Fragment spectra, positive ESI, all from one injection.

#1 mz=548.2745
86.0958 (259)(C5H12N+) 104.1076 (999)(C5H14NO+)
105.1114 (306) 184.0733 (700)
186.0758 (131) 393.1975 (137)
505.2335 (432)(C25H39NaO7P+ loss of C2H5N) 520.3403 (317)
521.3419 (142) 548.2717 (132)(precursor)
Best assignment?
Tentatively the lipid LPE 22:6 (C27H44NO7P, [M+Na]+). This ion alone may not settle the call. (p = 0.56). tR 11.2 min.

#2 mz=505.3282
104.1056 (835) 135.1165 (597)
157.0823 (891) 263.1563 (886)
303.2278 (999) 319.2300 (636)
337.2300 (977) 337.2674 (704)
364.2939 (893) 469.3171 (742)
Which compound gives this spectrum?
Small ions: 135.1165 C10H15+, 104.1056 C5H14NO+. Possible markers: 104.1056 (choline). tR 11.2 min.

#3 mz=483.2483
83.0859 (14)(C6H11+) 104.1079 (27)
146.9814 (203)(C2H5NaO4P+) 184.0717 (12)
337.2715 (72) 401.3351 (15)
411.3232 (11) 429.3348 (15)
439.2217 (26) 483.2478 (999)(precursor)
What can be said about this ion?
Best ion formula, uncertain: C23H41NaO7P+. This ion alone may not settle the call. (p = 0.75). tR 11.2 min.

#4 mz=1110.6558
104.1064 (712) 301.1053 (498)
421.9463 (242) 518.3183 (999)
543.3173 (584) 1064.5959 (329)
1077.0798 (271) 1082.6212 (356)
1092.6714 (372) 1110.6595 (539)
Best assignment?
Precursor loses C2H4 to 1082.6212. Small ions: 104.1064 C5H14NO+. Possible markers: 104.1064 (choline). tR 11.3 min.

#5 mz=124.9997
43.0184 (73)(C2H3O+ loss of H3O3P) 45.0341 (536)(C2H5O+ loss of HPO3)
53.0377 (59) 55.0161 (58)
55.0559 (51) 80.9737 (374)(H2O3P+ loss of C2H4O)
81.0699 (84) 98.9848 (999)(H4O4P+ loss of C2H2)
125.0000 (430)(precursor)
Identity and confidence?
Likely formula C2H5O4P ([M+H]+, ion C2H6O4P+). (p = 0.73). tR 11.3 min.
Chance of each structure: 22% O=P1(O)OCCO1 as [M+H]+; 8% 2-Hydroxyethyl phosphate, O=P(O)(O)OCCO as [M+H-H2O]+; 70% other

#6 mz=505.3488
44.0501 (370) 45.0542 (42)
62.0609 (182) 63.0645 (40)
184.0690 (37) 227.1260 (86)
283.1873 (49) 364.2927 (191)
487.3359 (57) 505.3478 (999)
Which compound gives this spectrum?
Precursor loses H2O to 487.3359. Small ions: 62.0609 C2H8NO+, 44.0501 C2H6N+. tR 11.3 min.

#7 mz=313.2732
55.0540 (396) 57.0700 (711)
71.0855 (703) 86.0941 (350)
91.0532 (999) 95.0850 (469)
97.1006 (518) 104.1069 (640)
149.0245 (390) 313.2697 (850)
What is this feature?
Best ion formula, uncertain: C19H37O3+. tR 11.3 min.

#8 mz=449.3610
46.0659 (341) 79.0533 (291)(C6H7+)
83.0862 (200)(C6H11+) 95.0846 (362)(C7H11+)
287.2410 (208) 307.2587 (248)
389.3415 (583)(C26H45O2+ loss of C2H4O2) 403.3551 (492)(C27H47O2+ loss of CH2O2)
413.3390 (999)(C28H45O2+ loss of 2 H2O) 431.3490 (978)(C28H47O3+ loss of H2O)
Annotation?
Best ion formula, uncertain: C28H49O4+. A better scan would help confirm this. (p = 0.85). tR 11.3 min.
Chance of each structure for C28H48O4 [M+H]+: 16% Typhasterol, CC(C)C(C)C(O)C(O)C(C)C1CCC2C3CC(=O)C4CC(O)CCC4(C)C3CCC12C; 84% other

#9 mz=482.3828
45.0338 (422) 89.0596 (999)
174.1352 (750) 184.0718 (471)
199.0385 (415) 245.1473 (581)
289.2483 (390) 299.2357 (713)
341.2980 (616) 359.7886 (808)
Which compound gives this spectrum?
Small ions: 89.0596 C4H9O2+, 45.0338 C2H5O+. Possible markers: 89.0596 (polyethylene glycol unit). tR 11.4 min.

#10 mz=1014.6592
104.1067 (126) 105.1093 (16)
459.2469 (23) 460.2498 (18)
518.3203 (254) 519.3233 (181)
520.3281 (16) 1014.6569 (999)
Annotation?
Best ion formula, uncertain: C48H100N2NaO14P2+. The selected precursor is its M+1 isotope peak. (p = 0.51). tR 11.4 min.

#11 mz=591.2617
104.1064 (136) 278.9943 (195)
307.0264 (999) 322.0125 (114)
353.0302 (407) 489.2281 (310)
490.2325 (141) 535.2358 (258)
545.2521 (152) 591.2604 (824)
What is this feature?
Precursor loses CH2O2 to 545.2521. Small ions: 104.1064 C5H14NO+. tR 11.4 min.

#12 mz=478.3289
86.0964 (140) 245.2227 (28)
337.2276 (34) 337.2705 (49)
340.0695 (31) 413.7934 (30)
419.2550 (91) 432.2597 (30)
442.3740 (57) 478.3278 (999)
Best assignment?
Precursor loses C3H9N to 419.2550. Small ions: 86.0964 C5H12N+. Possible markers: 86.0964 (leucine or isoleucine immonium). tR 11.4 min.

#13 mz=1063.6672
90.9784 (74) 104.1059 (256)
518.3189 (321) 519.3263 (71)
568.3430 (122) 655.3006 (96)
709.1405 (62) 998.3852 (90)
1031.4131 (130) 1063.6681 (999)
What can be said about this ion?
Best ion formula, uncertain: C52H100N2NaO14P2+. The selected precursor is its M+2 isotope peak. (p = 0.61). tR 11.4 min.

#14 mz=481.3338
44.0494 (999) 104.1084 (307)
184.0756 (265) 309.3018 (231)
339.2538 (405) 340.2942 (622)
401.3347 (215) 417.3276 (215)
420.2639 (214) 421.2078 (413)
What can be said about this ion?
Small ions: 44.0494 C2H6N+. tR 11.5 min.

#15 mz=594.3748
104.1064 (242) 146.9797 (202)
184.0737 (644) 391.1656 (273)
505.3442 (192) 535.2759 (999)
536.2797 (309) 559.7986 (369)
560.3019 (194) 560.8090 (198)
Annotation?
Small ions: 104.1064 C5H14NO+. Possible markers: 104.1064 (choline). tR 11.5 min.

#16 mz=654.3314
117.0541 (51)(C5H9O3+) 184.0695 (53)
460.1497 (46) 518.3168 (93)(C26H50NO5P2+)
523.3193 (54) 544.3399 (93)
581.2358 (101)(C29H43O8P2+ loss of C4H11N) 595.2962 (60)
637.3019 (999)(C33H51O8P2+ loss of NH3) 638.3058 (306)
What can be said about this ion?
Best ion formula, uncertain: C33H54NO8P2+. This spectrum alone may not be enough to confirm it. (p = 0.53). tR 11.5 min.
Chance of each structure for C33H50O8P2 [M+NH4]+: 25% CC(C)(C)c1ccc(OP2(=O)OCC3(CO2)COP(=O)(Oc2ccc(C(C)(C)C)cc2C(C)(C)C)OC3)c(C(C)(C)C)c1; 75% other

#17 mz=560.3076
86.0973 (130) 104.1068 (999)(C5H14NO+)
162.1287 (89) 262.0818 (46)
265.1016 (46) 390.6595 (45)
501.2365 (373)(C23H43KO7P+ loss of C3H9N) 502.2418 (35)
544.3393 (46) 560.3091 (560)(precursor)
What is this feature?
Probably LPC 18:1, C26H52NO7P, as [M+K]+. (p = 0.85). tR 11.5 min.

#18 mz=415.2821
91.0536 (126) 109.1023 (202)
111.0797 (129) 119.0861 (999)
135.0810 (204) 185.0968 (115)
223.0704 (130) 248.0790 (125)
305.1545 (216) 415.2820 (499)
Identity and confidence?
Best ion formula, uncertain: C24H40NaO4+. This ion alone may not settle the call. tR 11.6 min.

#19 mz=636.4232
46.0654 (234)(C2H8N+) 116.0682 (76)
184.0721 (999)(C5H15NO4P+) 231.1355 (83)(C15H19O2+)
293.9567 (106) 307.0305 (80)
462.1483 (82) 568.3323 (99)
605.2801 (257) 636.4236 (686)(precursor)
What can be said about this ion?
Best ion formula, uncertain: C32H63NO9P+. Likely class: Glycerophospholipids. (p = 0.67). tR 11.6 min.

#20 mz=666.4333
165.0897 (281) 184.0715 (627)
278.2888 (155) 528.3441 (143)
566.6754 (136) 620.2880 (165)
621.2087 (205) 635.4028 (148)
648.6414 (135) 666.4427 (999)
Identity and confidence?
No confident match or formula. tR 11.6 min.

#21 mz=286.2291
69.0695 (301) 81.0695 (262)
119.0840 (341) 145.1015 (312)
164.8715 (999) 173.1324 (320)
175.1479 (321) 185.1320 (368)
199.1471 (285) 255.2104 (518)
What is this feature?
Small ions: 173.1324 C13H17+, 145.1015 C11H13+, 81.0695 C6H9+, 69.0695 C5H9+. tR 11.6 min.

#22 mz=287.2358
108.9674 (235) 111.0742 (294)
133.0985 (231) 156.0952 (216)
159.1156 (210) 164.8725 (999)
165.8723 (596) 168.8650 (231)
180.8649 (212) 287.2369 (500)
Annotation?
Small ions: 159.1156 C12H15+. tR 11.7 min.

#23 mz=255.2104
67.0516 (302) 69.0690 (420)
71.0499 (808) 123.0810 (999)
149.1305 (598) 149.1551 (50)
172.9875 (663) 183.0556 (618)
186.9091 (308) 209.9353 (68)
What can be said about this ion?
Small ions: 69.0690 C5H9+. tR 11.7 min.

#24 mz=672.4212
86.0954 (155)(C5H12N+) 92.0565 (60)
105.0682 (63)(C8H9+) 184.0706 (288)
489.3552 (185) 604.3719 (71)
605.3778 (110) 613.3437 (367)(C30H55NaO9P+ loss of C3H9N)
626.3503 (74) 672.4230 (999)(precursor)
What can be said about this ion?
Probably PC 25:1;O, C33H64NO9P, as [M+Na]+. (p = 0.75). tR 11.7 min.

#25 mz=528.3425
74.0959 (70)(C4H12N+) 86.0958 (101)(C5H12N+)
104.1066 (969)(C5H14NO+) 105.1094 (42)
239.1595 (46)(C12H24NaO3+) 325.2127 (65)(C15H34O5P+)
469.2657 (999)(C23H43NaO6P+ loss of C3H9N) 470.2685 (64)
493.3854 (49) 528.3410 (705)(precursor)
Identity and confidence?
Probably LPC O-18:2, C26H52NO6P, as [M+Na]+. (p = 0.79). tR 11.7 min.

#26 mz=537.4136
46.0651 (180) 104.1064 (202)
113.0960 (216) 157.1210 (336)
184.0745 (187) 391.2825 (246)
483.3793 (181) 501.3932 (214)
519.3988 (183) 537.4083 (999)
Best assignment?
Precursor loses H2O to 519.3988, 3 H2O to 483.3793. Small ions: 113.0960 C7H13O+, 104.1064 C5H14NO+, 46.0651 C2H8N+. Possible markers: 104.1064 (choline). tR 11.7 min.

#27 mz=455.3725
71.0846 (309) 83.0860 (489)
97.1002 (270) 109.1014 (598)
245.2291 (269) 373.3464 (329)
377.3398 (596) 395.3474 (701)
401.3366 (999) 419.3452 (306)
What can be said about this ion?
Precursor loses 3 H2O to 401.3366, C2H4O2 to 395.3474. Small ions: 109.1014 C8H13+, 97.1002 C7H13+, 83.0860 C6H11+, 71.0846 C5H11+. tR 11.7 min.

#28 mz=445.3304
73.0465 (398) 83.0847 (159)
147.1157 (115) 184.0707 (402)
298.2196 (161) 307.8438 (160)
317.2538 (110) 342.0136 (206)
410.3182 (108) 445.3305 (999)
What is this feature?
Small ions: 147.1157 C11H15+, 83.0847 C6H11+. tR 11.8 min.

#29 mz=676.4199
89.0587 (41) 184.0726 (999)(C5H15NO4P+)
185.0759 (57) 279.2191 (74)
379.0100 (42) 468.1819 (47)
493.3581 (55) 617.3422 (51)(C31H54O10P+ loss of C3H9N)
626.2053 (42) 630.2989 (126)
What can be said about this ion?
Best ion formula, uncertain: C34H63NO10P+. Likely class: Glycerophospholipids. (p = 0.58). tR 11.8 min.

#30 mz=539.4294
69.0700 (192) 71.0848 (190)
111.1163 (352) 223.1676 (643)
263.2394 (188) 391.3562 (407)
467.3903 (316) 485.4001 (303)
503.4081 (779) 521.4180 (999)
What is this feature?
Precursor loses H2O to 521.4180. Small ions: 111.1163 C8H15+, 71.0848 C5H11+, 69.0700 C5H9+. tR 11.8 min.

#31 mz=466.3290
44.0502 (999)(C2H6N+) 69.0702 (137)(C5H9+)
89.0601 (189) 294.3142 (947)(C20H40N+)
312.3259 (444)(C20H42NO+) 403.3565 (996)
413.3405 (626) 431.3521 (229)
448.3183 (507)(C23H47NO5P+ loss of H2O) 466.3261 (777)(precursor)
Annotation?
Best ion formula, uncertain: C23H49NO6P+. (p = 0.63). tR 11.8 min.

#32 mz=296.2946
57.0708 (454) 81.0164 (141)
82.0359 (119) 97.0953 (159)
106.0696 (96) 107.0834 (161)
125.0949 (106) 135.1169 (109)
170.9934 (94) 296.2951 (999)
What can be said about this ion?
Best ion formula, uncertain: C19H38NO+. tR 11.9 min.

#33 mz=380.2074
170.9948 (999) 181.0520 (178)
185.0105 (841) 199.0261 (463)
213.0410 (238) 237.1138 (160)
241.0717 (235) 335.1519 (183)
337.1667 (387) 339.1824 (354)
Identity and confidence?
Probably not a sample metabolite as such: iron adduct ion, FeC16H38NO5+. (p = 0.82). tR 12.0 min.

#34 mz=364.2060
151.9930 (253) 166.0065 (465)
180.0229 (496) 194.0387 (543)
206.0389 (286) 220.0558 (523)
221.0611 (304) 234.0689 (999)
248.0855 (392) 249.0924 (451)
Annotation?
Unassigned. tR 12.0 min.

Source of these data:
Sample origin: Homo sapiens
Mass spectrometer: 6545 Q-TOF LC/MS
Dose: 5 uL injection
Method: reversed-phase LC
Study: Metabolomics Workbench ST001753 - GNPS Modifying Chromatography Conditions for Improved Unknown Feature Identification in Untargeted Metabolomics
